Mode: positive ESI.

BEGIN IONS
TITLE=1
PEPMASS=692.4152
87.045 12 C4H7O2+
89.060 44 C4H9O2+
99.045 12 C5H7O2+
111.044 19 C6H7O2+
133.086 100 C6H13O3+
155.072 33
177.113 41 C8H17O4+
675.390 50
676.390 21
692.416 16
END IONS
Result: Tentative composition C30H62NO16+. This scan alone may not settle the call. RT 238 s.

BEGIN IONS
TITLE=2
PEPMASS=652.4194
89.060 39 C4H9O2+
133.087 100 C6H13O3+
134.091 10
147.045 28 C9H7O2+
175.098 6
177.113 42
221.139 8
635.392 21
636.396 7
652.418 14
END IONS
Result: Tentative composition C28H62NO15+. This scan alone may not settle the call. RT 239 s.

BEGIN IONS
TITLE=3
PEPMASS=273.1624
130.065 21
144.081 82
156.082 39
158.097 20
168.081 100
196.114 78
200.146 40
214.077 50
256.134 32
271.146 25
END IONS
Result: Losses from the precursor: NH3 to 256.134. By mass alone: 130.065 C9H8N+. RT 243 s.

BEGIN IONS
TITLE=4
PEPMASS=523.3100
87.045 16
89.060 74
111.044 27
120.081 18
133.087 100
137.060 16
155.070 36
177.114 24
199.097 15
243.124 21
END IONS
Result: By mass alone: 89.060 C4H9O2+, 87.045 C4H7O2+. RT 250 s.

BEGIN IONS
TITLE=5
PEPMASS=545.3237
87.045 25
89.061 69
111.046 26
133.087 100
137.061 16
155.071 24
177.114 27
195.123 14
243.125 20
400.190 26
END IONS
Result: By mass alone: 89.061 C4H9O2+, 87.045 C4H7O2+. RT 254 s.

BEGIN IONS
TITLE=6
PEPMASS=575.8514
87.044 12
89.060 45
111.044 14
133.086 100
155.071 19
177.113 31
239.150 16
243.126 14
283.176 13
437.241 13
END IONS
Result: By mass alone: 89.060 C4H9O2+, 87.044 C4H7O2+. RT 256 s.

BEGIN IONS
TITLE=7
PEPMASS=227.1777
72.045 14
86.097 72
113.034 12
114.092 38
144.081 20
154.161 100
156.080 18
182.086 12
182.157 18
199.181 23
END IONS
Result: C12H23N2O2+; most likely C12H22N2O2 as [M+H]+. No structure assigned. RT 257 s.

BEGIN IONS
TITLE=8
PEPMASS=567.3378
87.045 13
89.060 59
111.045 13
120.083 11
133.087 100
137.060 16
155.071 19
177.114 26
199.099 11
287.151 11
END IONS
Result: By mass alone: 89.060 C4H9O2+, 87.045 C4H7O2+. RT 257 s.

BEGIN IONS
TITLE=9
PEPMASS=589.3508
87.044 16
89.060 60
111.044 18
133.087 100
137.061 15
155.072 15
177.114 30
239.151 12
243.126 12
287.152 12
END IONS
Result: By mass alone: 89.060 C4H9O2+, 87.044 C4H7O2+. RT 259 s.

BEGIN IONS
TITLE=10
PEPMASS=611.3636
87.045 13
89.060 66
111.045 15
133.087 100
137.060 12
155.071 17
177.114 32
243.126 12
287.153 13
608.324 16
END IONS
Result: By mass alone: 111.045 C6H7O2+, 89.060 C4H9O2+, 87.045 C4H7O2+. RT 260 s.

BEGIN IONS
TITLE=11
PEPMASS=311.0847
92.050 19 C6H6N+
108.045 37 C6H6NO+
154.062 14
155.071 7 C8H11O3+
156.013 38
156.078 100 C11H10N+
173.059 7
218.024 7
245.106 14
311.084 18
END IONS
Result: Tentatively Sulfadimethoxine, COc1cc(NS(=O)(=O)c2ccc(N)cc2)nc(OC)n1 (C12H14N4O4S, [M+H]+). This scan alone may not settle the call. RT 262 s.
Candidates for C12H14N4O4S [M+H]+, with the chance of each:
- Sulfadimethoxine, COc1cc(NS(=O)(=O)c2ccc(N)cc2)nc(OC)n1, p=0.70
- sulphamoprine, COc1cc(OC)nc(NS(=O)(=O)c2ccc(N)cc2)n1, p=0.08
- Sulfadoxine, COc1ncnc(NS(=O)(=O)c2ccc(N)cc2)c1OC, p=0.04
- not listed, p=0.18

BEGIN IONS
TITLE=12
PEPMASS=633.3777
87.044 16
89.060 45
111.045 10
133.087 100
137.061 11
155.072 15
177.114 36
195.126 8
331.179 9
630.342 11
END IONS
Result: By mass alone: 89.060 C4H9O2+, 87.044 C4H7O2+. RT 264 s.

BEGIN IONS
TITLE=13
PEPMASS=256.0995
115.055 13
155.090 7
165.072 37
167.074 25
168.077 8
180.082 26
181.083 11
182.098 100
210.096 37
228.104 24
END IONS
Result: Tentative formulas, best first: C12H18NO3S+ 0.83. The first would be C12H17NO3S as [M+H]+. Under C12H18NO3S+: fragment formulas: 228.104 C11H18NO2S+, 210.096 C11H16NOS+, 182.098 C10H16NS+, 180.082 C10H14NS+, 167.074 C6H15O3S+, 165.072 C10H13S+, 155.090 C9H15S+, 115.055 C9H7+. Losses from the precursor: CO to 228.104, C2H2O3 to 182.098. RT 269 s.

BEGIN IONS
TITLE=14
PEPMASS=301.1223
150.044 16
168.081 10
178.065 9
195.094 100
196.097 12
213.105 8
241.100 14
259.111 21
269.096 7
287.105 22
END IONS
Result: Losses from the precursor: C2H2O to 259.111, C2H4O2 to 241.100. RT 271 s.

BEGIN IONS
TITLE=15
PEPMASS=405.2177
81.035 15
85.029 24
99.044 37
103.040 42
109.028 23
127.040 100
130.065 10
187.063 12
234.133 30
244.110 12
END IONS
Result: By mass alone: 85.029 C4H5O2+, 81.035 C5H5O+. RT 277 s.

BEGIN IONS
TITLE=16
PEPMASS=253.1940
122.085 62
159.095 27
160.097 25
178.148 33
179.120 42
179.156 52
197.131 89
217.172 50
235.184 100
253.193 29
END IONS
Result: Losses from the precursor: H2O to 235.184, 2 H2O to 217.172, C4H8 to 197.131. RT 280 s.

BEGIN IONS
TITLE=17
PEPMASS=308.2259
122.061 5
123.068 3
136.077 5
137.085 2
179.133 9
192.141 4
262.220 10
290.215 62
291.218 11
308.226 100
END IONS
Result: Tentative formulas, best first: C15H34NO3S+ 0.17. Losses from the precursor: H2O to 290.215, CH2O2 to 262.220. RT 281 s.

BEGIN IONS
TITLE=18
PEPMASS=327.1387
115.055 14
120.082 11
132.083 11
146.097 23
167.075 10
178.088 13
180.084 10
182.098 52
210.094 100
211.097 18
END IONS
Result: Tentative formulas, best first: C15H23N2O4S+ 0.29. RT 298 s.

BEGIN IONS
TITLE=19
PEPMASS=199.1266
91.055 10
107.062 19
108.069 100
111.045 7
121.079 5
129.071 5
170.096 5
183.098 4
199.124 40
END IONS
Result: Tentative formulas, best first: C10H19N2S+ 0.84. The first would be C10H18N2S as [M+H]+. Under C10H19N2S+: fragments: 129.071 C7H13S+, 121.079 C4H13N2S+, 107.062 C3H11N2S+, 91.055 C7H7+. RT 321 s.

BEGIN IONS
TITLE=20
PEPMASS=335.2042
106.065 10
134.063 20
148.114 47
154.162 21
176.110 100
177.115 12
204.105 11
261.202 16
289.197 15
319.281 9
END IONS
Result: Losses from the precursor: CH2O2 to 289.197, C2H2O3 to 261.202. RT 351 s.

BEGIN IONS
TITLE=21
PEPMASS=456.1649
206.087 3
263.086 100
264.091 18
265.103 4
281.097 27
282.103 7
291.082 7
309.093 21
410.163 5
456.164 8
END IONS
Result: No confident match or formula. RT 352 s.

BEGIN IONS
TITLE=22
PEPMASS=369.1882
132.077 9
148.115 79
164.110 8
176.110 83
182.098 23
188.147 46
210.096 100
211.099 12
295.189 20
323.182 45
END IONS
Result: Losses from the precursor: CH2O2 to 323.182, C2H2O3 to 295.189. RT 356 s.

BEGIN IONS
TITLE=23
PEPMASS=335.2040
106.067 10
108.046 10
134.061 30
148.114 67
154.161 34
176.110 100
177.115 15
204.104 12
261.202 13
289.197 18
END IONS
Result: Losses from the precursor: CH2O2 to 289.197, C2H2O3 to 261.202. RT 358 s.

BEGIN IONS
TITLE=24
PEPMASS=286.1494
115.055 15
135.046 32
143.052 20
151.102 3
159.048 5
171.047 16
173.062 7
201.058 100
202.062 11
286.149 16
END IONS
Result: Tentative formulas, best first: C14H24NO3S+ 0.09. RT 361 s.

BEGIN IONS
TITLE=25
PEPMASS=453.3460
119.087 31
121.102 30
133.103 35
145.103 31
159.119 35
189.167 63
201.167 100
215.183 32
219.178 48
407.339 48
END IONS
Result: Losses from the precursor: CH2O2 to 407.339. RT 365 s.

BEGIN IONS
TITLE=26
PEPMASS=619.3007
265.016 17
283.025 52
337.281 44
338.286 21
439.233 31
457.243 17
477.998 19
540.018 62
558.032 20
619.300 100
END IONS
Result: Losses from the precursor: C6H10O5 to 457.243, C6H12O6 to 439.233. RT 395 s.

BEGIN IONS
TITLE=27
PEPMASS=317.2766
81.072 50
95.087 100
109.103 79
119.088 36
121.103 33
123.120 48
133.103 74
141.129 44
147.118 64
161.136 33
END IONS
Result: No confident match or formula. RT 404 s.

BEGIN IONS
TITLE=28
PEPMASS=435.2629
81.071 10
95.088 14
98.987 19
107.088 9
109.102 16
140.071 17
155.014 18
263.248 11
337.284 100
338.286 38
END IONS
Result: Losses from the precursor: H3PO4 to 337.284. By mass alone: 109.102 C8H13+, 81.071 C6H9+. RT 423 s.

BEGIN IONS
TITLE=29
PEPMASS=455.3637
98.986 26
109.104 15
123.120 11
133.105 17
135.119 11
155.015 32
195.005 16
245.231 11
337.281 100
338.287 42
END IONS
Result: Unknown. RT 428 s.

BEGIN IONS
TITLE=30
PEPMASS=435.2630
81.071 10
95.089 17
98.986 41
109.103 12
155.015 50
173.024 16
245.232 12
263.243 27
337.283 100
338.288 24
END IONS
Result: Losses from the precursor: H3PO4 to 337.283. RT 428 s.

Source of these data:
Source given for the study: food metagenome
Instrument: maXis
This injection: material: Chocolate_syrup_thin_type; food category: food_source_plant; setting: solid material, frozen; extract: ethanol-water (19:1); method: C18 reverse phase UHPLC, ESI positive, Bruker maXis impact HD
Project: GFOP - Food - Beverage - Data set 1
Tags: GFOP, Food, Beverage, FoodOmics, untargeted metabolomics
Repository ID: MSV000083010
